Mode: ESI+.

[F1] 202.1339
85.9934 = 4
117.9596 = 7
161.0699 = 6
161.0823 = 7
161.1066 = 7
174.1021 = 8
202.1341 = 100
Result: Tentative composition C12H16N3+. RT = 11.6 min

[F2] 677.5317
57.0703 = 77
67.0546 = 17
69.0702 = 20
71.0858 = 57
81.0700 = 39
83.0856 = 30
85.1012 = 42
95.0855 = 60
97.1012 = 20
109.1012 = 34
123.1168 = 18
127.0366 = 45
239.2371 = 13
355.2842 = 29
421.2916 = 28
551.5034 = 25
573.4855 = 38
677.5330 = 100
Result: Tentative composition C39H74NaO7+. RT = 11.6 min.
Peak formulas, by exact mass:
- 677.5330: C39H74NaO7+ (precursor)
- 551.5034: C35H67O4+
- 421.2916: C23H42NaO5+
- 355.2842: C21H39O4+
- 239.2371: C16H31O+
- 127.0366: C4H8NaO3+
- 123.1168: C9H15+
- 109.1012: C8H13+
- 97.1012: C7H13+
- 95.0855: C7H11+
- 85.1012: C6H13+
- 83.0856: C6H11+
- 81.0700: C6H9+
- 71.0858: C5H11+
- 69.0702: C5H9+
- 67.0546: C5H7+
- 57.0703: C4H9+

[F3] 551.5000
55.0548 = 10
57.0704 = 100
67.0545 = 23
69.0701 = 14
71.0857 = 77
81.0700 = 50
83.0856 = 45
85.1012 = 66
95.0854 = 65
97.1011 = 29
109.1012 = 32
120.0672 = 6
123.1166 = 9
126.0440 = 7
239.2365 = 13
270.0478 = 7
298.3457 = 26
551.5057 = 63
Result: Tentative composition C35H67O4+. RT = 11.6 min.
Peak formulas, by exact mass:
- 551.5057: C35H67O4+ (precursor)
- 239.2365: C16H31O+
- 123.1166: C9H15+
- 109.1012: C8H13+
- 97.1011: C7H13+
- 95.0854: C7H11+
- 85.1012: C6H13+
- 83.0856: C6H11+
- 81.0700: C6H9+
- 71.0857: C5H11+
- 69.0701: C5H9+
- 67.0545: C5H7+
- 57.0704: C4H9+
- 55.0548: C4H7+

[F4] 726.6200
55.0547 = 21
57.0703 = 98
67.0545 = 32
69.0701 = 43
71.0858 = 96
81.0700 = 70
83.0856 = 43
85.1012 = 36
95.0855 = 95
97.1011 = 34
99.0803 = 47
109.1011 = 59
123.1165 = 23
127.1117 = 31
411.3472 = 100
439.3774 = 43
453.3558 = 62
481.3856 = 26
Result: Tentative composition C43H84NO7+. RT = 11.6 min.
Peak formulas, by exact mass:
- 453.3558: C27H49O5+
- 439.3774: C27H51O4+
- 411.3472: C25H47O4+
- 127.1117: C8H15O+
- 123.1165: C9H15+
- 109.1011: C8H13+
- 99.0803: C6H11O+
- 97.1011: C7H13+
- 95.0855: C7H11+
- 85.1012: C6H13+
- 83.0856: C6H11+
- 81.0700: C6H9+
- 71.0858: C5H11+
- 69.0701: C5H9+
- 67.0545: C5H7+
- 57.0703: C4H9+
- 55.0547: C4H7+

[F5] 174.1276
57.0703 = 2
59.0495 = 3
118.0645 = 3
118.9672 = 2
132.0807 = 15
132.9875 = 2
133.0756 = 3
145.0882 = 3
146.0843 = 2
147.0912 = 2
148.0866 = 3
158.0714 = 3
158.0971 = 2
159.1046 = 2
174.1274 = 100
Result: [M+H]+ of C12H15N; best candidate, uncertain: 2,2,4-Trimethyl-1,2-dihydroquinoline, CC1=CC(C)(C)Nc2ccccc21. (p = 0.60). RT = 11.7 min.
Possible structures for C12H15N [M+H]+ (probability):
- 60% 2,2,4-Trimethyl-1,2-dihydroquinoline, CC1=CC(C)(C)Nc2ccccc21
- 40% none of these
Peak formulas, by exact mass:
- 174.1274: C12H16N+ (precursor)
- 159.1046: C11H13N+•
- 158.0971: C11H12N+ loss of CH4
- 145.0882: C10H11N+•
- 132.0807: C9H10N+ loss of C3H6
- 118.0645: C8H8N+ loss of C4H8
- 57.0703: C4H9+

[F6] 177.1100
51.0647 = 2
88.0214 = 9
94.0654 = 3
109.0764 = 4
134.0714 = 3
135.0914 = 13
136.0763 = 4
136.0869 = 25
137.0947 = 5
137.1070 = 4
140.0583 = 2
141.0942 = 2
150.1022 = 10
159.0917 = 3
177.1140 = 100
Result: By mass alone: 109.0764 C6H9N2+, 94.0654 C6H8N+. RT = 11.7 min

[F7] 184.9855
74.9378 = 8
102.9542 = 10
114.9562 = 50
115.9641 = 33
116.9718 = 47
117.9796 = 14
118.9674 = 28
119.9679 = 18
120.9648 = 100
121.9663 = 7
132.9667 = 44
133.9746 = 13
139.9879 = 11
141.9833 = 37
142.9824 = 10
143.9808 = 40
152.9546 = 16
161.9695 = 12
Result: Likely inorganic or metal-containing ion. (p = 0.80). RT = 11.7 min

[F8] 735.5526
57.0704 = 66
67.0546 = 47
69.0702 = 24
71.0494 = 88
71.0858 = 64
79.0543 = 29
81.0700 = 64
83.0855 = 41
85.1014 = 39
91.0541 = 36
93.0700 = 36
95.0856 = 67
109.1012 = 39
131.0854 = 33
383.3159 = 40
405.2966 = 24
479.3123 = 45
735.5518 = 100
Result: Tentative composition C45H76NaO6+. RT = 11.7 min.
Peak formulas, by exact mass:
- 735.5518: C45H76NaO6+ (precursor)
- 479.3123: C29H44NaO4+
- 405.2966: C23H42NaO4+
- 383.3159: C23H43O4+
- 131.0854: C10H11+
- 109.1012: C8H13+
- 95.0856: C7H11+
- 93.0700: C7H9+
- 91.0541: C7H7+
- 85.1014: C6H13+
- 83.0855: C6H11+
- 81.0700: C6H9+
- 79.0543: C6H7+
- 71.0858: C5H11+
- 71.0494: C4H7O+
- 69.0702: C5H9+
- 67.0546: C5H7+
- 57.0704: C4H9+

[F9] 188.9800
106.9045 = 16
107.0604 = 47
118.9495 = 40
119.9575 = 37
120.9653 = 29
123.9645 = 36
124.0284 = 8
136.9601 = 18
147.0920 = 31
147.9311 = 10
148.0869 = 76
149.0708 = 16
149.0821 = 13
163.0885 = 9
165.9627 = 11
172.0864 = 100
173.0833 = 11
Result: No confident match or formula. RT = 11.7 min

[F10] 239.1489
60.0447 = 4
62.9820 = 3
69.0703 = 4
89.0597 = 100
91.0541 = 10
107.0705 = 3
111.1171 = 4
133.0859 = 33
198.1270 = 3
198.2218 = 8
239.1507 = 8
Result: [M+H]+ of C10H22O6; best candidate, uncertain: pentaethylene glycol, OCCOCCOCCOCCOCCO. (p = 0.61). RT = 11.7 min.
Possible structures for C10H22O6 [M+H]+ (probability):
- 61% pentaethylene glycol, OCCOCCOCCOCCOCCO
- 39% none of these
Peak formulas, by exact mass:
- 239.1507: C10H23O6+ (precursor)
- 133.0859: C6H13O3+
- 111.1171: C8H15+
- 91.0541: C7H7+
- 89.0597: C4H9O2+
- 69.0703: C5H9+

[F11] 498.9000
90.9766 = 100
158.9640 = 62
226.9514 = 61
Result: Probably not a sample metabolite as such: salt cluster ion, C7H3O10F6Na6+. (p = 0.96). RT = 11.7 min

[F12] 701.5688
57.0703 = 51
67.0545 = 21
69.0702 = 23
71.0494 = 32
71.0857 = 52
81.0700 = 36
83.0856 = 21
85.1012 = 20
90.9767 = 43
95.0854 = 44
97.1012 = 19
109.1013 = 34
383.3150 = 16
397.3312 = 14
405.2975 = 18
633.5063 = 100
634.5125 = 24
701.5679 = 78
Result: Tentative composition C42H78NaO6+. RT = 11.7 min.
Peak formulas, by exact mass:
- 701.5679: C42H78NaO6+ (precursor)
- 633.5063: C37H70NaO6+ loss of C5H8
- 405.2975: C23H42NaO4+
- 397.3312: C24H45O4+
- 383.3150: C23H43O4+
- 109.1013: C8H13+
- 97.1012: C7H13+
- 95.0854: C7H11+
- 85.1012: C6H13+
- 83.0856: C6H11+
- 81.0700: C6H9+
- 71.0857: C5H11+
- 71.0494: C4H7O+
- 69.0702: C5H9+
- 67.0545: C5H7+
- 57.0703: C4H9+

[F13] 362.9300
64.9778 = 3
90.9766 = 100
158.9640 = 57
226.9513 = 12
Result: Probably not a sample metabolite as such: salt cluster ion, C2H9O10SNa6+. (p = 0.97). RT = 11.8 min

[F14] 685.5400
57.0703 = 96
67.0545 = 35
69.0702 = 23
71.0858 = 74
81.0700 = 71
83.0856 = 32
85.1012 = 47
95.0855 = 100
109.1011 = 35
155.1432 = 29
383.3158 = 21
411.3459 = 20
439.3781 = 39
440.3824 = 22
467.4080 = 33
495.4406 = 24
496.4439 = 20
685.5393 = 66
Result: Ion C41H74NaO6+, likely [M+Na]+ of C41H74O6; structure open. Class: Glycerolipids. (p = 0.80). RT = 11.8 min.
Peak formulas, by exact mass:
- 685.5393: C41H74NaO6+ (precursor)
- 495.4406: C31H59O4+
- 439.3781: C27H51O4+
- 383.3158: C23H43O4+
- 155.1432: C10H19O+
- 109.1011: C8H13+
- 95.0855: C7H11+
- 85.1012: C6H13+
- 83.0856: C6H11+
- 81.0700: C6H9+
- 71.0858: C5H11+
- 69.0702: C5H9+
- 67.0545: C5H7+
- 57.0703: C4H9+

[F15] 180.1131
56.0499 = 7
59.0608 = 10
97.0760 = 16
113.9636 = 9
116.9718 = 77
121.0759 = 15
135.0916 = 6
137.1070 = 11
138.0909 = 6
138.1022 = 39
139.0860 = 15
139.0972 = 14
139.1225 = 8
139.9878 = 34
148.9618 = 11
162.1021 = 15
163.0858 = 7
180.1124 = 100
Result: Ion C9H14N3O+, likely [M+H]+ of C9H13N3O; structure open. RT = 11.8 min

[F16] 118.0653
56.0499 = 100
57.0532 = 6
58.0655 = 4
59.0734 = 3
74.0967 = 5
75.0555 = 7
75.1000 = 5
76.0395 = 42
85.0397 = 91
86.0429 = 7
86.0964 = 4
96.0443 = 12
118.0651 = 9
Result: Tentative composition C8H8N+. RT = 11.8 min

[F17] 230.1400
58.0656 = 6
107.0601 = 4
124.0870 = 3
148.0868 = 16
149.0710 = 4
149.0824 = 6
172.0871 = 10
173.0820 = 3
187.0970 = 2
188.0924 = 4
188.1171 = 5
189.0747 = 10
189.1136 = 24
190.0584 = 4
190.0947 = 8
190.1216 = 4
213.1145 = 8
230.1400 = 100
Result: Tentative composition C12H16N5+. (p = 0.74). RT = 11.8 min.
Peak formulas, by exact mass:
- 230.1400: C12H16N5+ (precursor)
- 190.1216: C10H14N4+•
- 189.1136: C10H13N4+ loss of C2H3N
- 188.0924: C9H10N5+ loss of C3H6
- 187.0970: C10H11N4+ loss of C2H5N
- 173.0820: C9H9N4+ loss of C3H7N
- 172.0871: C10H10N3+ loss of C2H6N2
- 149.0824: C7H9N4+ loss of C5H7N
- 148.0868: C8H10N3+ loss of C4H6N2
- 124.0870: C6H10N3+
- 107.0601: C6H7N2+
- 58.0656: C3H8N+

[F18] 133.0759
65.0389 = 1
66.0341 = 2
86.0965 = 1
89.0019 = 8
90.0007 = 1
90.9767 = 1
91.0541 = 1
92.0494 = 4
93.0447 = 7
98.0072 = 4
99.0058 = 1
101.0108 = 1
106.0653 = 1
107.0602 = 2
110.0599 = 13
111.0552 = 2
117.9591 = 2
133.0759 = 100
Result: The ion is C8H9N2+. Another ion of the same compound would help confirm this. RT = 11.8 min

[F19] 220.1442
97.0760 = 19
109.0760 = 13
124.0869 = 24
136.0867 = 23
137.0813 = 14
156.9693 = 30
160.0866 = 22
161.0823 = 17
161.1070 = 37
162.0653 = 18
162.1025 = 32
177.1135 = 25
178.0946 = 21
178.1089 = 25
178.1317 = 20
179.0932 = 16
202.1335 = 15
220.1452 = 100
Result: Ion C12H18N3O+, likely [M+H]+ of C12H17N3O; structure open. (p = 0.80). RT = 11.8 min.
Peak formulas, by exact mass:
- 220.1452: C12H18N3O+ (precursor)
- 202.1335: C12H16N3+ loss of H2O
- 162.1025: C9H12N3+ loss of C3H6O
- 162.0653: C8H8N3O+ loss of C4H10
- 161.1070: C10H13N2+ loss of C2H5NO
- 160.0866: C9H10N3+ loss of C3H8O
- 136.0867: C7H10N3+ loss of C5H8O
- 124.0869: C6H10N3+ loss of C6H8O
- 109.0760: C6H9N2+
- 97.0760: C5H9N2+

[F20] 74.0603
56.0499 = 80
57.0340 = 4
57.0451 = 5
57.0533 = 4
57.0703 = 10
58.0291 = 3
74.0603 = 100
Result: Tentative composition C3H8NO+. (p = 0.89). RT = 11.8 min.
Possible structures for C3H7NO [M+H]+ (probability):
- 15% 2-aminoprop-2-en-1-ol, C=C(N)CO
- 11% N-Methylacetamide, CNC(C)=O
- 9% Propanamide, CCC(N)=O
- 8% 3-aminoprop-2-en-1-ol, NC=CCO
- 7% Aminoacetone, CC(=O)CN
- 50% none of these
Peak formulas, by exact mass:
- 74.0603: C3H8NO+ (precursor)
- 57.0340: C3H5O+ loss of NH3
- 56.0499: C3H6N+ loss of H2O

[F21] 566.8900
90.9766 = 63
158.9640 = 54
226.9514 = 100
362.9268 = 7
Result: Likely inorganic or metal-containing ion. (p = 0.80). RT = 11.8 min

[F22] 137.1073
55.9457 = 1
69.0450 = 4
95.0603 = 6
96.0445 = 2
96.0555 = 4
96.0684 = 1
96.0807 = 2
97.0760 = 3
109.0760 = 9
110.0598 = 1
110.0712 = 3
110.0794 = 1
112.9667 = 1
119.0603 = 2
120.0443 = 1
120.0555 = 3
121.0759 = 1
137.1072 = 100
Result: Ion C8H13N2+, likely [M+H]+ of C8H12N2; structure open. (p = 0.74). RT = 11.8 min.
Peak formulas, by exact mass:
- 137.1072: C8H13N2+ (precursor)
- 121.0759: C7H9N2+ loss of CH4
- 109.0760: C6H9N2+ loss of C2H4
- 97.0760: C5H9N2+ loss of C3H4
- 96.0807: C6H10N+ loss of C2H3N
- 95.0603: C5H7N2+ loss of C3H6
- 69.0450: C3H5N2+ loss of C5H8

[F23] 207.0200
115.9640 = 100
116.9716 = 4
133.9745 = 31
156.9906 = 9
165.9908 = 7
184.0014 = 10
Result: Likely inorganic or metal-containing ion. A better scan would help confirm this. (p = 0.78). RT = 11.8 min

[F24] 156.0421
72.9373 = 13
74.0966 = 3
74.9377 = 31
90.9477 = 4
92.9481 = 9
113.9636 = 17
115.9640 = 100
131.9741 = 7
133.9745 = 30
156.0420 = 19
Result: Likely inorganic or metal-containing ion. (p = 0.80). RT = 11.8 min

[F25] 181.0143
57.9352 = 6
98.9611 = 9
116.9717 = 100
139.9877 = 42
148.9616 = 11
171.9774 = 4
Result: Likely inorganic or metal-containing ion. (p = 0.80). RT = 11.8 min

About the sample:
Source given for the study: food fermentation metagenome
MS platform: Q Exactive
Preparation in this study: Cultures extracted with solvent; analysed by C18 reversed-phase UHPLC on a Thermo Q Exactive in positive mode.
Sample: method: C18 RP-UHPLC positive, Q Exactive; treatment: monoculture
Dataset: cheese cultures - Jan 2018
Keywords: cheese, bacteria, fungi, untargeted
